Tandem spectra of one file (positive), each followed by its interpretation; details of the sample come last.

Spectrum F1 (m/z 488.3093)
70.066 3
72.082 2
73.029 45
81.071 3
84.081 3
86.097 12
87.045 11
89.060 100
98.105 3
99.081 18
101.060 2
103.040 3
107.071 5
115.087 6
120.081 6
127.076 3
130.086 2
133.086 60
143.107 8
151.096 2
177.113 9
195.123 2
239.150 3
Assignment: Likely formula C21H42O11 ([M+NH4]+, ion C21H46NO11+). Likely class: Organooxygen compounds. RT 2.9 min.
Annotated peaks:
  177.113: C8H17O4+
  143.107: C8H15O2+
  133.086: C6H13O3+
  107.071: C4H11O3+
  99.081: C6H11O+
  89.060: C4H9O2+
  87.045: C4H7O2+
  73.029: C3H5O2+
Candidates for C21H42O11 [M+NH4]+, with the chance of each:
  CCOC(=O)CCOCCOCCOCCOCCOCCOCCOCCOCCO 6%
  OCCOCCOCCOCCOCCOCCOCCOCCOCCOCC1CO1 4%
  not listed 90%

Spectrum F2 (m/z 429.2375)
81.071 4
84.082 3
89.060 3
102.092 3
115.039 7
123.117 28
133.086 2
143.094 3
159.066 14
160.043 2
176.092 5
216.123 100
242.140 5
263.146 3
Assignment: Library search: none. Tentative formulas, best first: C24H33N2O5+ 0.08. Fragments with one fitting formula: 123.117 C9H15+, 115.039 C5H7O3+. RT 3.0 min.

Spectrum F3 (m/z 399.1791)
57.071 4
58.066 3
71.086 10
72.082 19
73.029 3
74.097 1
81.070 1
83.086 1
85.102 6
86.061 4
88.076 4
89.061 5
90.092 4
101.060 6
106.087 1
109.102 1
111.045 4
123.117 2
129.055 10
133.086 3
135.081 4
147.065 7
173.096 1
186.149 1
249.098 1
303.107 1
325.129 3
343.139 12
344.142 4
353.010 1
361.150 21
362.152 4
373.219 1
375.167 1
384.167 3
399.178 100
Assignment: Tentative composition C21H28NaO6+. Another ion of the same compound would help confirm this. RT 3.3 min.

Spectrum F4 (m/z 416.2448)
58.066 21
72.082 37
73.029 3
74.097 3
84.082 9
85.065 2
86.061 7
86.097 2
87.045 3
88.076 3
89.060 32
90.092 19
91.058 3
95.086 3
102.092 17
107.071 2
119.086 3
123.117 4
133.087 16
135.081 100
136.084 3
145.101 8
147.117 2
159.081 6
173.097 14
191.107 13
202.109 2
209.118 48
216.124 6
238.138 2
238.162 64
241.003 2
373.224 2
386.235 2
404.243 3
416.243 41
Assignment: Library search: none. No confident formula. Fragments with one fitting formula: 145.101 C11H13+, 133.087 C6H13O3+, 102.092 C5H12NO+, 90.092 C4H12NO+, 89.060 C4H9O2+, 86.061 C4H8NO+, 84.082 C5H10N+, 72.082 C4H10N+, 58.066 C3H8N+. RT 3.1 min.

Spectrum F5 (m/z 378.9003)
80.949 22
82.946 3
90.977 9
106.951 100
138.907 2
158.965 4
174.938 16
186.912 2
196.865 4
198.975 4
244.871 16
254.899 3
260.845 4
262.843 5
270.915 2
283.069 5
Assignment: Likely inorganic or metal-containing ion. RT 0.6 min.

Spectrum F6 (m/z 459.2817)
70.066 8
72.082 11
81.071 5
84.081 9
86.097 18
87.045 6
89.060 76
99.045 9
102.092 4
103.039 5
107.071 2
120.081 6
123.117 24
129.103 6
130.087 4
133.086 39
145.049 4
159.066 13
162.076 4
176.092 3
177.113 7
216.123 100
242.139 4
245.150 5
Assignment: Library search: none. Tentative formulas, best first: C21H39N4O7+ 0.14. Fragments with one fitting formula: 123.117 C9H15+, 120.081 C8H10N+, 103.039 C4H7O3+, 99.045 C5H7O2+, 89.060 C4H9O2+, 87.045 C4H7O2+, 86.097 C5H12N+, 84.081 C5H10N+, 72.082 C4H10N+, 70.066 C4H8N+. RT 2.8 min.

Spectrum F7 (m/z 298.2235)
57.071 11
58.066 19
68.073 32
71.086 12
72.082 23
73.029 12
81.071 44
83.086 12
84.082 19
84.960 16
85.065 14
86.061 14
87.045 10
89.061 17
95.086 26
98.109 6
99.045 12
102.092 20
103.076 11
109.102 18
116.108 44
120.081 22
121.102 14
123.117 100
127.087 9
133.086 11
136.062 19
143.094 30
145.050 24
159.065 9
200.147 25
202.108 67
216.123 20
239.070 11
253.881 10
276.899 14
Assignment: Tentative composition C13H32NO6+. This spectrum alone may not be enough to confirm it. RT 2.7 min.
Annotated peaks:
  159.065: C7H11O4+
  145.050: C6H9O4+
  133.086: C6H13O3+
  123.117: C9H15+
  121.102: C9H13+
  109.102: C8H13+
  103.076: C5H11O2+
  99.045: C5H7O2+
  95.086: C7H11+
  89.061: C4H9O2+
  87.045: C4H7O2+
  85.065: C5H9O+
  83.086: C6H11+
  81.071: C6H9+
  73.029: C3H5O2+
  71.086: C5H11+
  57.071: C4H9+

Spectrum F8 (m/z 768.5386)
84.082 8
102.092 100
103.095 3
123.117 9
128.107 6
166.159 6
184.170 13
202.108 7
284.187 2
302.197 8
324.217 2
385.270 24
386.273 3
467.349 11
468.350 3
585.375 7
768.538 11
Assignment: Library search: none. No confident formula. Fragments with one fitting formula: 166.159 C11H20N+, 123.117 C9H15+, 102.092 C5H12NO+, 84.082 C5H10N+. RT 2.5 min.

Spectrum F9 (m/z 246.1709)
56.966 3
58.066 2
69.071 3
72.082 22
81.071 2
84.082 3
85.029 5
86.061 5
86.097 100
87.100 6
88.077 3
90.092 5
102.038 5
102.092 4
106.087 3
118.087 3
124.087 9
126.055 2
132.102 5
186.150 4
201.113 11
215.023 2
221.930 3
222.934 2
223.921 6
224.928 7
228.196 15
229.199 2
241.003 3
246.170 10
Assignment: Tentative composition C12H24NO4+. Likely class: Carboxylic acids and derivatives. RT 2.7 min.
Annotated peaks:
  246.170: precursor
  201.113: C10H17O4+ loss of C2H7N
  132.102: C6H14NO2+
  90.092: C4H12NO+
  86.097: C5H12N+
  86.061: C4H8NO+
  85.029: C4H5O2+
  72.082: C4H10N+

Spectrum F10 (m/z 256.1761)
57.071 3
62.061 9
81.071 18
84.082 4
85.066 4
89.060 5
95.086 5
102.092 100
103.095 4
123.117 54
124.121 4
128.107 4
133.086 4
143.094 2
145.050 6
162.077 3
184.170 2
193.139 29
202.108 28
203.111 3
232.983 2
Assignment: Tentative composition C10H26NO6+. Another ion of the same compound would help confirm this. RT 2.5 min.
Annotated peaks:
  123.117: C9H15+
  95.086: C7H11+
  89.060: C4H9O2+
  85.066: C5H9O+
  81.071: C6H9+

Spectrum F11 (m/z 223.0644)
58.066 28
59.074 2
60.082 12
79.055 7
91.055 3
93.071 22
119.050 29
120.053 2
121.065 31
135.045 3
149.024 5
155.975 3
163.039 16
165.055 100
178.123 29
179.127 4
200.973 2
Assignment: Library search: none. No confident formula. Fragments with one fitting formula: 121.065 C8H9O+, 93.071 C7H9+, 79.055 C6H7+, 58.066 C3H8N+. RT 2.3 min.

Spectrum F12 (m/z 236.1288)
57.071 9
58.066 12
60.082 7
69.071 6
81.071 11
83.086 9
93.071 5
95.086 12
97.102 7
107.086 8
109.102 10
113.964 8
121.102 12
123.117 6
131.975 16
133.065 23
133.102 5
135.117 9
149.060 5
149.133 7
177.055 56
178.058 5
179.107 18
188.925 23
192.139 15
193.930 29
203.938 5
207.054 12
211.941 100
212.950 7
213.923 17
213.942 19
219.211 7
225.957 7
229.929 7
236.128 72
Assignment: Tentative composition C13H18NO3+. This spectrum alone may not be enough to confirm it. RT 2.2 min.

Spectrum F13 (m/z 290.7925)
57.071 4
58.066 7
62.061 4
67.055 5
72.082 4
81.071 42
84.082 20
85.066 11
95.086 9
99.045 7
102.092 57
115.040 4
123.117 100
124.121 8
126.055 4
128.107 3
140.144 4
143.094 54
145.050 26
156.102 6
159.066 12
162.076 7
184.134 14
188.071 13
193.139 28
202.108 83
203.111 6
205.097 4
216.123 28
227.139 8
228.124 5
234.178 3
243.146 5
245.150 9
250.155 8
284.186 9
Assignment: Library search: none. No confident formula. Fragments with one fitting formula: 85.066 C5H9O+, 84.082 C5H10N+, 81.071 C6H9+, 67.055 C5H7+, 58.066 C3H8N+. RT 2.6 min.

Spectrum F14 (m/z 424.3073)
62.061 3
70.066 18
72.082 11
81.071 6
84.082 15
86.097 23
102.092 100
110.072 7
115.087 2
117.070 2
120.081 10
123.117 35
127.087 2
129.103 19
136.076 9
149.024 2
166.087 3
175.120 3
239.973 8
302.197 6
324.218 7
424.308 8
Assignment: Likely formula C24H41NO5 ([M+H]+, ion C24H42NO5+). RT 2.5 min.
Annotated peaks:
  424.308: precursor
  324.218: C18H30NO4+
  302.197: C15H28NO5+
  136.076: C8H10NO+
  123.117: C9H15+
  120.081: C8H10N+
  102.092: C5H12NO+
  86.097: C5H12N+
  84.082: C5H10N+
  81.071: C6H9+
  72.082: C4H10N+
  70.066: C4H8N+

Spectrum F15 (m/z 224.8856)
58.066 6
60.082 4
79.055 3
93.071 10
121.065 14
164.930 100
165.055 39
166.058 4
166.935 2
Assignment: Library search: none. No confident formula. RT 0.6 min.

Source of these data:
Organism: Mus musculus
Instrument: Q Exactive Plus
Treatment: imidacloprid
Strain: Neuro-2a
Material: cells
Dataset: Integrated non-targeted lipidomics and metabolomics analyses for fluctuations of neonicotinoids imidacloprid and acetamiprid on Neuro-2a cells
